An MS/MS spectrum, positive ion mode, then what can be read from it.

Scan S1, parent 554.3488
[75.0444,15.64] C3H7O2+, [81.0701,9.36] C6H9+, [97.0649,9.36] C6H9O+, [101.0961,14.06] C6H13O+, [102.0914,25.90] C5H12NO+, [115.0754,35.35] C6H11O2+, [117.0910,81.84] C6H13O2+, [133.0859,24.37], [173.1172,12.60] C9H17O3+, [175.1330,29.49] C9H19O3+, [213.1483,11.04] C12H21O3+, [233.1747,9.74] C12H25O4+, [484.3059,37.55] C29H42NO5+ (C4H6O lost), [554.3485,100.00] C33H48NO6+ (precursor)
What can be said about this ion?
Ion C33H48NO6+, likely [M+H]+ of C33H47NO6; structure open. A better scan would help confirm this. Eluted at 561 s.

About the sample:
Source given for the study: environmental samples
Instrument: Q Exactive
Preparation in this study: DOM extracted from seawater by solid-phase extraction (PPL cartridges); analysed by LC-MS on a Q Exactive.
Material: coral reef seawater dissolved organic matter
Method: Q Exactive LC-MS
Setting: coral reef
Extract: solid-phase extraction (PPL)
Study: DOM - Curacao Coral Reef
